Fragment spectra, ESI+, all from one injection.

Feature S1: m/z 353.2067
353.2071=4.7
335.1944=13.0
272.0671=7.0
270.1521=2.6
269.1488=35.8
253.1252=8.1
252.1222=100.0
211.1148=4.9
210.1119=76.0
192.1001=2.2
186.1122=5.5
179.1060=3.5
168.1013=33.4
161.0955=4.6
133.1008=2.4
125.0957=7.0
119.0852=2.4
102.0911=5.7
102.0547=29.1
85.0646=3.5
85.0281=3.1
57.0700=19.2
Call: Best ion formula, uncertain: C18H29N2O5+. A better scan would help confirm this. Confidence 0.86. Elutes at 257 s.
Fragment ions: 57.0700 C4H9+ | 102.0547 C4H8NO2+ | 102.0911 C5H12NO+ | 125.0957 C8H13O+ | 161.0955 C11H13O+ | 168.1013 C9H14NO2+ | 186.1122 C9H16NO3+ | 210.1119 C11H16NO3+ | 252.1222 C13H18NO4+ | 269.1488 C13H21N2O4+ (loss of C5H8O) | 353.2071 C18H29N2O5+ precursor

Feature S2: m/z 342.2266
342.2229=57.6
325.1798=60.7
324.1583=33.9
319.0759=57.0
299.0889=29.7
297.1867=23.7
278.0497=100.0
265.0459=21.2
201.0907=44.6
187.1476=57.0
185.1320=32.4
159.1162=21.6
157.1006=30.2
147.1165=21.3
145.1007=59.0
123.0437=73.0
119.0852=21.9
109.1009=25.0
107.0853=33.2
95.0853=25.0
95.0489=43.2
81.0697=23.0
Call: Small ions: 147.1165 C11H15+, 123.0437 C7H7O2+, 119.0852 C9H11+, 109.1009 C8H13+, 107.0853 C8H11+, 95.0853 C7H11+, 95.0489 C6H7O+, 81.0697 C6H9+. Elutes at 258 s.

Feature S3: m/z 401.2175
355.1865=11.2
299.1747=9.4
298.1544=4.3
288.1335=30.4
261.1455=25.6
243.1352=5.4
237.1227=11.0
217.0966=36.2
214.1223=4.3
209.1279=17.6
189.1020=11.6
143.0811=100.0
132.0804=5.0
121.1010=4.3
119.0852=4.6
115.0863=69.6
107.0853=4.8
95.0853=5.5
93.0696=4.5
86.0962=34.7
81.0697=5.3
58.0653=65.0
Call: Tentatively CC(C)CC1NC(=O)C(C)N(C)C(=O)CNC(=O)C(=Cc2ccccc2)NC1=O or a related isomer (C21H28N4O4, [M+H]+). Confidence 0.50. Elutes at 257 s.
Fragment ions: 58.0653 C3H8N+ | 81.0697 C6H9+ | 86.0962 C5H12N+ | 93.0696 C7H9+ | 95.0853 C7H11+ | 107.0853 C8H11+ | 115.0863 C5H11N2O+ | 119.0852 C9H11+ | 121.1010 C9H13+ | 132.0804 C9H10N+ | 143.0811 C6H11N2O2+ | 189.1020 C11H13N2O+ | 209.1279 C11H17N2O2+ | 214.1223 C14H16NO+ | 217.0966 C12H13N2O2+ | 237.1227 C12H17N2O3+ | 288.1335 C15H18N3O3+ | 298.1544 C17H20N3O2+ | 299.1747 C18H23N2O2+
Structure candidates for C21H28N4O4 [M+H]+, most likely first: CC(C)CC1NC(=O)C(C)N(C)C(=O)CNC(=O)C(=Cc2ccccc2)NC1=O, p=28% | something else, p=72%

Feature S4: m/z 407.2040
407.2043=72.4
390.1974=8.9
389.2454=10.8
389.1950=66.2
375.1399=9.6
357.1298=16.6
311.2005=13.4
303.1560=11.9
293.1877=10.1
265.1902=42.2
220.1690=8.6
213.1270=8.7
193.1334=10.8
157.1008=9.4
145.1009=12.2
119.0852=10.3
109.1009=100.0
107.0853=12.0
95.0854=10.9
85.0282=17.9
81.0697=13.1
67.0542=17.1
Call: Best ion formula, uncertain: C20H32NaO7+. A better scan would help confirm this. Confidence 0.74. Elutes at 261 s.
Fragment ions: 67.0542 C5H7+ | 81.0697 C6H9+ | 85.0282 C4H5O2+ | 95.0854 C7H11+ | 107.0853 C8H11+ | 109.1009 C8H13+ | 119.0852 C9H11+ | 145.1009 C11H13+ | 157.1008 C12H13+ | 213.1270 C15H17O+ | 303.1560 C16H24NaO4+ | 407.2043 C20H32NaO7+ precursor

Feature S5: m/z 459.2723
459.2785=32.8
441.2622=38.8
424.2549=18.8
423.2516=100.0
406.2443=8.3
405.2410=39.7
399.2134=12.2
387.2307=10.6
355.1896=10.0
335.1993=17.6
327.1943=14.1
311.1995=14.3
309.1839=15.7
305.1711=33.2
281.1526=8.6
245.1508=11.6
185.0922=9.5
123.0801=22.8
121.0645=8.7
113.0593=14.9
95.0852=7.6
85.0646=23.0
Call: Ion C27H39O6+, likely [M+H]+ of C27H38O6; structure open. Likely class: Steroids and steroid derivatives. Confidence 0.70. Elutes at 263 s.
Fragment ions: 85.0646 C5H9O+ | 95.0852 C7H11+ | 113.0593 C6H9O2+ | 121.0645 C8H9O+ | 123.0801 C8H11O+ | 281.1526 C19H21O2+ | 309.1839 C21H25O2+ | 311.1995 C21H27O2+ | 327.1943 C21H27O3+ | 355.1896 C22H27O4+ | 387.2307 C27H31O2+ (loss of H8O4) | 405.2410 C27H33O3+ (loss of 3 H2O) | 423.2516 C27H35O4+ (loss of 2 H2O) | 441.2622 C27H37O5+ (loss of H2O)

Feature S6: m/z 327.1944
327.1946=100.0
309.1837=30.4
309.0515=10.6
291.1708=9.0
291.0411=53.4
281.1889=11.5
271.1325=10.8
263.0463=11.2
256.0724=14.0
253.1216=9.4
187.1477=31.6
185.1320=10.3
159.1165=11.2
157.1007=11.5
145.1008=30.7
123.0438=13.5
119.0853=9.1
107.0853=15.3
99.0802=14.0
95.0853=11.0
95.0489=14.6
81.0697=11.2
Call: Composition C21H27O3+; not identified further. Confidence 1.00. Elutes at 260 s.
Fragment ions: 81.0697 C6H9+ | 95.0489 C6H7O+ | 95.0853 C7H11+ | 99.0802 C6H11O+ | 107.0853 C8H11+ | 119.0853 C9H11+ | 123.0438 C7H7O2+ | 145.1008 C11H13+ | 157.1007 C12H13+ | 159.1165 C12H15+ | 185.1320 C14H17+ | 187.1477 C14H19+ | 253.1216 C17H17O2+ (loss of C4H10O) | 271.1325 C17H19O3+ (loss of C4H8) | 281.1889 C20H25O+ (loss of CH2O2) | 309.1837 C21H25O2+ (loss of H2O) | 327.1946 C21H27O3+ precursor

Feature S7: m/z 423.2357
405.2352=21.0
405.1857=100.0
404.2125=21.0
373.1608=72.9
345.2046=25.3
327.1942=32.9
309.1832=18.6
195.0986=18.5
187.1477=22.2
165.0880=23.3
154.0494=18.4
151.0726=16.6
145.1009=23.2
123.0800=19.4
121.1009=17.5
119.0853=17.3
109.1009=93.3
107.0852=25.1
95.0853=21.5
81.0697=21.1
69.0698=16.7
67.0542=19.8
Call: Best ion formula, uncertain: C23H35O7+. Another ion of the same compound would help confirm this. Confidence 0.59. Elutes at 261 s.
Fragment ions: 67.0542 C5H7+ | 69.0698 C5H9+ | 81.0697 C6H9+ | 95.0853 C7H11+ | 107.0852 C8H11+ | 109.1009 C8H13+ | 119.0853 C9H11+ | 121.1009 C9H13+ | 123.0800 C8H11O+ | 145.1009 C11H13+ | 187.1477 C14H19+ | 309.1832 C21H25O2+ | 327.1942 C21H27O3+ (loss of C2H8O4) | 345.2046 C21H29O4+ (loss of C2H6O3)

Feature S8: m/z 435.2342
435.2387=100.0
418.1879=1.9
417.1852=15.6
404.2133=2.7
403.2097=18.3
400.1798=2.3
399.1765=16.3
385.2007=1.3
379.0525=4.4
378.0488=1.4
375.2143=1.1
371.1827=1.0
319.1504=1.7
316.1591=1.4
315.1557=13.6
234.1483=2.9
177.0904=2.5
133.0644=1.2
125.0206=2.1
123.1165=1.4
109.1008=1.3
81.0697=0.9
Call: Small ions: 123.1165 C9H15+, 109.1008 C8H13+, 81.0697 C6H9+. Elutes at 260 s.

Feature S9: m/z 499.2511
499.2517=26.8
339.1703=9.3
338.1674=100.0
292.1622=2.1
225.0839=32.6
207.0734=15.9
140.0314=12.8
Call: Best ion formula, uncertain: C24H36N4NaO6+. Confidence 0.54. Elutes at 258 s.
Fragment ions: 140.0314 C4H7NNaO3+ | 207.0734 C8H12N2NaO3+ | 225.0839 C8H14N2NaO4+ | 338.1674 C14H25N3NaO5+ | 499.2517 C24H36N4NaO6+ precursor

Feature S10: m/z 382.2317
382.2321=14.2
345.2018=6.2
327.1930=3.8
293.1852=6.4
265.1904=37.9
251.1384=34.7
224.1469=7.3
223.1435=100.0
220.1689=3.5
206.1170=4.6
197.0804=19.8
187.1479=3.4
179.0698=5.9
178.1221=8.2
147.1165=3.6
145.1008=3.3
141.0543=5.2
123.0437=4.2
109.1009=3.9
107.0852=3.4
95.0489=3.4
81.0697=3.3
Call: Small ions: 141.0543 C7H9O3+. Formula candidates: C19H32N3O5+ (92% of fragment height). Elutes at 258 s.

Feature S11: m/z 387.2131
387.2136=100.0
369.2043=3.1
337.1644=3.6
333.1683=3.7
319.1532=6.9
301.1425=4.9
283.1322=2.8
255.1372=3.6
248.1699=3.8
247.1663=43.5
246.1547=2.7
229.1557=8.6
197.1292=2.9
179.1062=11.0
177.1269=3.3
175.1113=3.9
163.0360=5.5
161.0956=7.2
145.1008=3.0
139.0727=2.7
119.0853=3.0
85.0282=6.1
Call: Ion C21H32NaO5+, likely [M+Na]+ of C21H32O5; structure open. Confidence 0.90. Elutes at 258 s.
Fragment ions: 85.0282 C4H5O2+ | 119.0853 C9H11+ | 139.0727 C6H12NaO2+ | 145.1008 C11H13+ | 161.0956 C11H13O+ | 163.0360 C7H8NaO3+ | 175.1113 C12H15O+ | 177.1269 C12H17O+ | 179.1062 C11H15O2+ | 229.1557 C14H22NaO+ | 247.1663 C14H24NaO2+ | 387.2136 C21H32NaO5+ precursor

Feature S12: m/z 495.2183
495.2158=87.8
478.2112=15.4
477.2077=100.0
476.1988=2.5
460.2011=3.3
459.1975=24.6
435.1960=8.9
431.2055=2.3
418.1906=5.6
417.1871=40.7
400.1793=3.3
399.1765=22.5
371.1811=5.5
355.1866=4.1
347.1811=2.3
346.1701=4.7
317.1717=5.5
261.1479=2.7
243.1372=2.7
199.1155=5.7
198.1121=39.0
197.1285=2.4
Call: Neutral losses: H2O to 477.2077, 2 H2O to 459.1975. Elutes at 261 s.

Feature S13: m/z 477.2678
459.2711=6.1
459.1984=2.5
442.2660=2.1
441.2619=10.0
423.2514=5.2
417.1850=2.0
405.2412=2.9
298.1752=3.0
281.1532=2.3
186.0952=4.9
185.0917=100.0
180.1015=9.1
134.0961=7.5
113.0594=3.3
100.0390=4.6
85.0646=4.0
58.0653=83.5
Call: Small ions: 134.0961 C9H12N+, 58.0653 C3H8N+. Elutes at 260 s.

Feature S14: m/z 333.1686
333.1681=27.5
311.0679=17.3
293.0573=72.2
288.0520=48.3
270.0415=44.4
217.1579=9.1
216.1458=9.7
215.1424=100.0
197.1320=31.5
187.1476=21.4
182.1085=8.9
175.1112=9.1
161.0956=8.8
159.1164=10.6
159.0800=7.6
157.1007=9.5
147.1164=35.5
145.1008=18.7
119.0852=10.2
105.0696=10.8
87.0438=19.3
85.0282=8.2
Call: Best ion formula, uncertain: C19H25O5+. Confidence 0.85. Elutes at 257 s.
Fragment ions: 85.0282 C4H5O2+ | 87.0438 C4H7O2+ | 105.0696 C8H9+ | 119.0852 C9H11+ | 145.1008 C11H13+ | 147.1164 C11H15+ | 157.1007 C12H13+ | 159.0800 C11H11O+ | 159.1164 C12H15+ | 161.0956 C11H13O+ | 175.1112 C12H15O+ | 187.1476 C14H19+ | 197.1320 C15H17+ | 215.1424 C15H19O+ | 217.1579 C15H21O+ | 333.1681 C19H25O5+ precursor

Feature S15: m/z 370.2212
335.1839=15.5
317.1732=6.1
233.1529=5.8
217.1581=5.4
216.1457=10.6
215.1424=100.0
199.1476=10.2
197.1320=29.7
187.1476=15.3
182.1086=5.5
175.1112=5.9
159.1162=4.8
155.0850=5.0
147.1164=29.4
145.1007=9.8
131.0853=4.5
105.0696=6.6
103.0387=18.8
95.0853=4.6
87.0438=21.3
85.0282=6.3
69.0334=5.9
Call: Best ion formula, uncertain: C19H32NO6+. Confidence 0.56. Elutes at 263 s.
Fragment ions: 69.0334 C4H5O+ | 85.0282 C4H5O2+ | 87.0438 C4H7O2+ | 95.0853 C7H11+ | 103.0387 C4H7O3+ | 105.0696 C8H9+ | 131.0853 C10H11+ | 145.1007 C11H13+ | 147.1164 C11H15+ | 155.0850 C12H11+ | 159.1162 C12H15+ | 175.1112 C12H15O+ | 187.1476 C14H19+ | 197.1320 C15H17+ | 199.1476 C15H19+ | 217.1581 C15H21O+ | 233.1529 C15H21O2+ | 317.1732 C19H25O4+ (loss of 2 H2O + NH3) | 335.1839 C19H27O5+ (loss of H2O + NH3)

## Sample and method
Sample origin: Alternaria
Instrument: Q Exactive
Method: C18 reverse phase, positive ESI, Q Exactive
Material: fungal culture extract
Time: 3 weeks
Extract: ethyl acetate
Dataset: Chemical and Genetic Fungal Diversity
